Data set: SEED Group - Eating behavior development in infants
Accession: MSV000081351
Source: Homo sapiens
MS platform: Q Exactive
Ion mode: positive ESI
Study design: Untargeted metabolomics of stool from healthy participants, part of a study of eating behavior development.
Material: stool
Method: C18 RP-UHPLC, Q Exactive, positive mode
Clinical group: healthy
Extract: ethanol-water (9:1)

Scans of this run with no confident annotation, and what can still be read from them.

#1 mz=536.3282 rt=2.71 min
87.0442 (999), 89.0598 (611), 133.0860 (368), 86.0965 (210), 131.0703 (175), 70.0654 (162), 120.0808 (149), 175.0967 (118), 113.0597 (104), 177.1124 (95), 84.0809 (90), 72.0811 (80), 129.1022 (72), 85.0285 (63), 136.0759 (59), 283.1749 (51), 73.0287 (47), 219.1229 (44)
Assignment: Best ion formula, uncertain: C22H50NO13+. (p = 0.84).
Fragment ions: 73.0287 = C3H5O2+ | 85.0285 = C4H5O2+ | 87.0442 = C4H7O2+ | 89.0598 = C4H9O2+ | 113.0597 = C6H9O2+ | 131.0703 = C6H11O3+ | 175.0967 = C8H15O4+ | 177.1124 = C8H17O4+ | 219.1229 = C10H19O5+ | 283.1749 = C12H27O7+

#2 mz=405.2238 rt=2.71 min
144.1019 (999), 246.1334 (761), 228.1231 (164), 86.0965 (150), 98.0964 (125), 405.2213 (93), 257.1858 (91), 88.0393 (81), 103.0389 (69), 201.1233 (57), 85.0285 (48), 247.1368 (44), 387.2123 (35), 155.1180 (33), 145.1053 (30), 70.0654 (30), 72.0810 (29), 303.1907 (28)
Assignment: C18H33N2O8+; most likely C18H32N2O8 as [M+H]+. No structure assigned. Likely class: Carboxylic acids and derivatives. (p = 0.80).
Fragment ions: 85.0285 = C4H5O2+ | 86.0965 = C5H12N+ | 88.0393 = C3H6NO2+ | 98.0964 = C6H12N+ | 103.0389 = C4H7O3+ | 144.1019 = C7H14NO2+ | 201.1233 = C9H17N2O3+ | 228.1231 = C11H18NO4+ | 246.1334 = C11H20NO5+ | 257.1858 = C13H25N2O3+ | 405.2213 = precursor

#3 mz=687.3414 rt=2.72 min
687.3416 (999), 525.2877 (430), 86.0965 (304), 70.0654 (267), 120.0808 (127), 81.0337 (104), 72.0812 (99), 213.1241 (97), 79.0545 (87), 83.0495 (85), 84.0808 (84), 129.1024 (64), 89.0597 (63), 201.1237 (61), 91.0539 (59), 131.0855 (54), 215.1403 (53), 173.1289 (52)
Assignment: Precursor loses C6H10O5 to 525.2877. Fragments with one fitting formula: 131.0855 C10H11+, 120.0808 C8H10N+, 91.0539 C7H7+, 89.0597 C4H9O2+, 86.0965 C5H12N+, 84.0808 C5H10N+, 83.0495 C5H7O+, 81.0337 C5H5O+, 79.0545 C6H7+, 72.0812 C4H10N+, 70.0654 C4H8N+. No formula scored well. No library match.

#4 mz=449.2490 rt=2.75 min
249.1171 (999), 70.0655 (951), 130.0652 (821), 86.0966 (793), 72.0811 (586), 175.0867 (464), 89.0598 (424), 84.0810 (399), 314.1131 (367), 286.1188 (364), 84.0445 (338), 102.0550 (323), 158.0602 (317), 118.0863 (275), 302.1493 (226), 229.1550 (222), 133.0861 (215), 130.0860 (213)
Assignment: C20H37N2O9+; most likely C20H36N2O9 as [M+H]+. No structure assigned. A better scan would help confirm this. (p = 0.84).
Fragment ions: 70.0655 = C4H8N+ | 72.0811 = C4H10N+ | 84.0445 = C4H6NO+ | 84.0810 = C5H10N+ | 86.0966 = C5H12N+ | 89.0598 = C4H9O2+ | 102.0550 = C4H8NO2+ | 118.0863 = C5H12NO2+ | 130.0652 = C9H8N+ | 130.0860 = C6H12NO2+ | 158.0602 = C10H8NO+ | 175.0867 = C10H11N2O+ | 229.1550 = C11H21N2O3+ | 286.1188 = C17H18O4+•

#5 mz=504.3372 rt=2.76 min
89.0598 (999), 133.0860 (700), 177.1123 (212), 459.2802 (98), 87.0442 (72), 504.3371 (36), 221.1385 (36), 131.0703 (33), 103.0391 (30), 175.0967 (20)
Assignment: [M+NH4]+ of C22H46O11; best candidate, uncertain: CCOCCOCCOCCOCCOCCOCCOCCOCCOCCOCCO. Likely class: Organooxygen compounds. (p = 0.64).
Fragment ions: 87.0442 = C4H7O2+ | 89.0598 = C4H9O2+ | 177.1123 = C8H17O4+ | 459.2802 = C20H43O11+ (loss of C2H7N) | 504.3371 = precursor
Possible structures for C22H46O11 [M+NH4]+ (probability): CCOCCOCCOCCOCCOCCOCCOCCOCCOCCOCCO, p=0.64 | OCCOCCOCCOCCOCCCCOCCOCCOCCOCCOCCO, p=0.03 | not listed, p=0.33

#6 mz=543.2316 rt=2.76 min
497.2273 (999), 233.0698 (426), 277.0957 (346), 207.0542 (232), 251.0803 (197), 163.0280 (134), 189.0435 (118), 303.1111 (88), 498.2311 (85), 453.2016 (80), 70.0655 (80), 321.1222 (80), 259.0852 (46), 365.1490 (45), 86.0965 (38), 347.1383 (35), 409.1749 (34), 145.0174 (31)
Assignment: Precursor loses CH2O2 to 497.2273. Fragments with one fitting formula: 70.0655 C4H8N+. No formula scored well. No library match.

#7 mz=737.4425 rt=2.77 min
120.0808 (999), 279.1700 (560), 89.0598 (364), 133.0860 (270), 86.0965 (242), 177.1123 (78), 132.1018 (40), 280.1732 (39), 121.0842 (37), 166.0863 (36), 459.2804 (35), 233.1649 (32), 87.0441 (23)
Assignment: Fragments with one fitting formula: 120.0808 C8H10N+, 89.0598 C4H9O2+, 86.0965 C5H12N+. No formula scored well. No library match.

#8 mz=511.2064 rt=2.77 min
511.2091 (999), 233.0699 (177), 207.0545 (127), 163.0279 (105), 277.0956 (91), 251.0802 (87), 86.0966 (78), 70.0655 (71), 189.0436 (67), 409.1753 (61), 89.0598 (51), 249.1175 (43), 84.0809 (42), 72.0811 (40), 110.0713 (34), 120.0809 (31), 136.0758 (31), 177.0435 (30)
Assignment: Fragments with one fitting formula: 120.0809 C8H10N+, 89.0598 C4H9O2+, 86.0966 C5H12N+, 84.0809 C5H10N+, 72.0811 C4H10N+, 70.0655 C4H8N+. No formula scored well. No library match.

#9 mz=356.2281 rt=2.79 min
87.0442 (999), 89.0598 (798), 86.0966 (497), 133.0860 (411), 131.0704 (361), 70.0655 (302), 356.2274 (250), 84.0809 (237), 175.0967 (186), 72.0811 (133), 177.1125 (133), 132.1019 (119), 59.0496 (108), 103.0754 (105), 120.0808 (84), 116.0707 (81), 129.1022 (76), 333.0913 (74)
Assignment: Best ion formula, uncertain: C15H34NO8+. (p = 0.59).
Fragment ions: 59.0496 = C3H7O+ | 87.0442 = C4H7O2+ | 89.0598 = C4H9O2+ | 103.0754 = C5H11O2+ | 131.0704 = C6H11O3+ | 175.0967 = C8H15O4+ | 177.1125 = C8H17O4+ | 356.2274 = precursor

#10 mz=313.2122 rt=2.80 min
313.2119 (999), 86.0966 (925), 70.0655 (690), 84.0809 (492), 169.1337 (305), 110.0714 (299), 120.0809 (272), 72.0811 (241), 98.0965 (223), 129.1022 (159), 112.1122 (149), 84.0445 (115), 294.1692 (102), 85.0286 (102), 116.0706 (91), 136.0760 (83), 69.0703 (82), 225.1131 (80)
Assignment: Best ion formula, uncertain: C16H29N2O4+. (p = 0.78).
Fragment ions: 69.0703 = C5H9+ | 70.0655 = C4H8N+ | 72.0811 = C4H10N+ | 84.0445 = C4H6NO+ | 84.0809 = C5H10N+ | 85.0286 = C4H5O2+ | 86.0966 = C5H12N+ | 98.0965 = C6H12N+ | 112.1122 = C7H14N+ | 116.0706 = C5H10NO2+ | 120.0809 = C8H10N+ | 129.1022 = C6H13N2O+ | 136.0760 = C8H10NO+ | 169.1337 = C9H17N2O+ | 225.1131 = C12H17O4+ (loss of C4H12N2) | 313.2119 = precursor

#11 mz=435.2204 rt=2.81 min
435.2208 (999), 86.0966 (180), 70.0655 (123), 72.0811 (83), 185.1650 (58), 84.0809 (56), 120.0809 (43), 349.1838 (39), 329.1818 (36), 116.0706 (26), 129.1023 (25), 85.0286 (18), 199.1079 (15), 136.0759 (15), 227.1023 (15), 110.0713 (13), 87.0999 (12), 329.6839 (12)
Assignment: Fragments with one fitting formula: 136.0759 C8H10NO+, 120.0809 C8H10N+, 116.0706 C5H10NO2+, 86.0966 C5H12N+, 85.0286 C4H5O2+, 84.0809 C5H10N+, 72.0811 C4H10N+, 70.0655 C4H8N+. No formula scored well. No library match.

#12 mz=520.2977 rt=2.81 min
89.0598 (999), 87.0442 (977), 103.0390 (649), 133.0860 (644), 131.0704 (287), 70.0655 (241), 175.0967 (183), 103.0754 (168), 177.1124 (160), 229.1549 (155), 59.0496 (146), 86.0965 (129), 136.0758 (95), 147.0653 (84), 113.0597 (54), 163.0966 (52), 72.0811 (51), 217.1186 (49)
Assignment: Ion formula C21H46NO13+; adduct and structure open. A better scan would help confirm this. (p = 0.95).
Fragment ions: 59.0496 = C3H7O+ | 87.0442 = C4H7O2+ | 89.0598 = C4H9O2+ | 103.0390 = C4H7O3+ | 103.0754 = C5H11O2+ | 113.0597 = C6H9O2+ | 131.0704 = C6H11O3+ | 147.0653 = C6H11O4+ | 163.0966 = C7H15O4+ | 175.0967 = C8H15O4+ | 177.1124 = C8H17O4+

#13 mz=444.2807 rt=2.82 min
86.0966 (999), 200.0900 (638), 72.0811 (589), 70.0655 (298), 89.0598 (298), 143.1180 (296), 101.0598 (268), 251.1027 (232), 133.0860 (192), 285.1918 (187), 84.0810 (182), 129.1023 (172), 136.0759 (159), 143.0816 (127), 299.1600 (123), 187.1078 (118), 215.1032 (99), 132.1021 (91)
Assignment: Best ion formula, uncertain: C19H42NO10+. A better scan would help confirm this. (p = 0.74).
Fragment ions: 89.0598 = C4H9O2+ | 101.0598 = C5H9O2+

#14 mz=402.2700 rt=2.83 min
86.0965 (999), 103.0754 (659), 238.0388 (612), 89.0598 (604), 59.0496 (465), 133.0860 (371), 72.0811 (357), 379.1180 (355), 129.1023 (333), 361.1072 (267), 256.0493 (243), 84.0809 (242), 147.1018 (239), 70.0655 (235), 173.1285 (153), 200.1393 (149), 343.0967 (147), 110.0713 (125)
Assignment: Best ion formula, uncertain: C17H40NO9+. A better scan would help confirm this. (p = 0.88).
Fragment ions: 59.0496 = C3H7O+ | 89.0598 = C4H9O2+ | 103.0754 = C5H11O2+ | 147.1018 = C7H15O3+

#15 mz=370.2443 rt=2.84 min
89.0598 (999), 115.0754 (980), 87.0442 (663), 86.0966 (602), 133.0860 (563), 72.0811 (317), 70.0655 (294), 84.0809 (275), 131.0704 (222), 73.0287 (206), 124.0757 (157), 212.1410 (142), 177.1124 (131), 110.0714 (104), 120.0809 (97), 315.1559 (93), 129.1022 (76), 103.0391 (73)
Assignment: Ion formula C16H36NO8+; adduct and structure open. A better scan would help confirm this. (p = 0.93).
Fragment ions: 73.0287 = C3H5O2+ | 87.0442 = C4H7O2+ | 89.0598 = C4H9O2+ | 103.0391 = C4H7O3+ | 115.0754 = C6H11O2+ | 131.0704 = C6H11O3+ | 177.1124 = C8H17O4+

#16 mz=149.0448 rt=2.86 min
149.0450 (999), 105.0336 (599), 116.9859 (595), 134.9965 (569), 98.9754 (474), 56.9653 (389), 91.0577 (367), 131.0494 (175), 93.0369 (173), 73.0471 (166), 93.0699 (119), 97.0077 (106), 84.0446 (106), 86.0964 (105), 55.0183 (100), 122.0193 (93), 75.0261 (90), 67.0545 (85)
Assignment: Fragments with one fitting formula: 84.0446 C4H6NO+, 55.0183 C3H3O+. No formula scored well. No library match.

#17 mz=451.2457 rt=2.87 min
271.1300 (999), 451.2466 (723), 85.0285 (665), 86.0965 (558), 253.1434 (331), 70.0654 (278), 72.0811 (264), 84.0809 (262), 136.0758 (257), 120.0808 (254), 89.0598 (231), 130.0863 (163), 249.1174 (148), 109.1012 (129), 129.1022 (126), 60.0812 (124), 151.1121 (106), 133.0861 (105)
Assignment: Best ion formula, uncertain: C20H39N2O7S+. This ion alone may not settle the call. (p = 0.71).
Fragment ions: 60.0812 = C3H10N+ | 70.0654 = C4H8N+ | 72.0811 = C4H10N+ | 84.0809 = C5H10N+ | 85.0285 = C4H5O2+ | 86.0965 = C5H12N+ | 89.0598 = C4H9O2+ | 109.1012 = C8H13+ | 120.0808 = C8H10N+ | 129.1022 = C6H13N2O+ | 130.0863 = C6H12NO2+ | 136.0758 = C8H10NO+ | 151.1121 = C10H15O+ | 253.1434 = C14H21O4+ | 271.1300 = C12H19N2O5+ | 451.2466 = precursor

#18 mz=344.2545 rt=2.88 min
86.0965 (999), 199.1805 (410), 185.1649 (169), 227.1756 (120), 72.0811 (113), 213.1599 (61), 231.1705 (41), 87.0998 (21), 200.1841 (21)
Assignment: [M+H]+ of C17H33N3O4; a weak lead is Val-Leu-Ile, CCC(C)C(NC(=O)C(CC(C)C)NC(=O)C(N)C(C)C)C(=O)O or something close to it. Likely class: Polypeptides. (p = 0.51).
Fragment ions: 72.0811 = C4H10N+ | 86.0965 = C5H12N+ | 185.1649 = C10H21N2O+ | 199.1805 = C11H23N2O+ | 213.1599 = C11H21N2O2+ | 227.1756 = C12H23N2O2+ | 231.1705 = C11H23N2O3+

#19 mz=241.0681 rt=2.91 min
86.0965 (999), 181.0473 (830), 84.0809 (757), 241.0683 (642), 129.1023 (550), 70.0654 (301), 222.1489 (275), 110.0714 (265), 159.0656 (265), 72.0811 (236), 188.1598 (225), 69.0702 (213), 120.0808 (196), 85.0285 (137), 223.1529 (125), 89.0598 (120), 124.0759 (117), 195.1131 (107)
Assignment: Precursor loses C2H4O2 to 181.0473. Fragments with one fitting formula: 120.0808 C8H10N+, 89.0598 C4H9O2+, 85.0285 C4H5O2+, 70.0654 C4H8N+, 69.0702 C5H9+. No formula scored well. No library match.

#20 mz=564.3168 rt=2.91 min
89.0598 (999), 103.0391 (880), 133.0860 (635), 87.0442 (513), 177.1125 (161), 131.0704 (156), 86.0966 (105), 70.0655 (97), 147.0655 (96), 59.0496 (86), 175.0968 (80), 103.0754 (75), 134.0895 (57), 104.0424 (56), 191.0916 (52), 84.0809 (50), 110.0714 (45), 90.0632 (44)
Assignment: Tentative formulas, best first: C30H46NO9+ 0.59. If C30H46NO9+: peaks explained: 191.0916 C8H15O5+, 177.1125 C8H17O4+, 175.0968 C8H15O4+, 147.0655 C6H11O4+, 131.0704 C6H11O3+, 103.0754 C5H11O2+, 103.0391 C4H7O3+, 89.0598 C4H9O2+, 87.0442 C4H7O2+, 59.0496 C3H7O+. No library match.

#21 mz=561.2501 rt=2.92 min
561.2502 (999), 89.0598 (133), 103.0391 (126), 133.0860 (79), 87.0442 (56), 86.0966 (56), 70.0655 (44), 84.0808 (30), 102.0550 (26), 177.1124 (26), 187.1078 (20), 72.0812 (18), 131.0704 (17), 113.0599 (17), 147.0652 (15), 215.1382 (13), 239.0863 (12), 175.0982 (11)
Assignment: Fragments with one fitting formula: 113.0599 C6H9O2+, 103.0391 C4H7O3+, 102.0550 C4H8NO2+, 89.0598 C4H9O2+, 87.0442 C4H7O2+, 86.0966 C5H12N+, 84.0808 C5H10N+, 72.0812 C4H10N+, 70.0655 C4H8N+. Tentative formulas, best first: C21H41N2O15+ 0.39. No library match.

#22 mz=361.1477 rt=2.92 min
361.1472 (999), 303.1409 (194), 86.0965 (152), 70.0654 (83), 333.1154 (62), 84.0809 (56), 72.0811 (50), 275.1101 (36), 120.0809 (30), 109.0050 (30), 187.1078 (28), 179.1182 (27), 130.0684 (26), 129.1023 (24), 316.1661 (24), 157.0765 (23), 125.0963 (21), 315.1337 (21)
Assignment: Precursor loses C2H4 to 333.1154. Fragments with one fitting formula: 125.0963 C8H13O+, 120.0809 C8H10N+, 86.0965 C5H12N+, 84.0809 C5H10N+, 72.0811 C4H10N+, 70.0654 C4H8N+. No formula scored well. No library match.

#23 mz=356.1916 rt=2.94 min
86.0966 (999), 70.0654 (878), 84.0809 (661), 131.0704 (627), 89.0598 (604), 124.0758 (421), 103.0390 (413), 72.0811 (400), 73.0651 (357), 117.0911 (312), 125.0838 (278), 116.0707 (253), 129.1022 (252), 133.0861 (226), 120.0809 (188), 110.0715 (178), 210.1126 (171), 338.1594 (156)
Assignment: Best ion formula, uncertain: C14H30NO9+. A better scan would help confirm this. (p = 0.58).
Fragment ions: 73.0651 = C4H9O+ | 89.0598 = C4H9O2+ | 103.0390 = C4H7O3+ | 117.0911 = C6H13O2+ | 131.0704 = C6H11O3+ | 210.1126 = C11H16NO3+

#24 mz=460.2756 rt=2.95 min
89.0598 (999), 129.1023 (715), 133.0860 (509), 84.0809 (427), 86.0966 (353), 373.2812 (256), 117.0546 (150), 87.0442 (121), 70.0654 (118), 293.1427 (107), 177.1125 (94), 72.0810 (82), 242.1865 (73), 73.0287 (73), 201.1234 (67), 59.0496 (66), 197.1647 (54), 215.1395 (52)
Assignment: Best ion formula, uncertain: C19H42NO11+. (p = 0.81).
Fragment ions: 59.0496 = C3H7O+ | 73.0287 = C3H5O2+ | 87.0442 = C4H7O2+ | 89.0598 = C4H9O2+ | 117.0546 = C5H9O3+ | 177.1125 = C8H17O4+

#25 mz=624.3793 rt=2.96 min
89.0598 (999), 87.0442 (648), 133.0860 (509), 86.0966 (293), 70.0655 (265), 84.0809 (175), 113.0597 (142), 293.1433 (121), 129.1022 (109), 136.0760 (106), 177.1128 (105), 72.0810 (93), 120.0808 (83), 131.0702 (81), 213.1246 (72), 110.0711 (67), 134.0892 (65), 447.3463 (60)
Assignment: Fragments with one fitting formula: 136.0760 C8H10NO+, 120.0808 C8H10N+, 89.0598 C4H9O2+, 87.0442 C4H7O2+, 86.0966 C5H12N+, 84.0809 C5H10N+, 72.0810 C4H10N+, 70.0655 C4H8N+. No formula scored well. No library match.
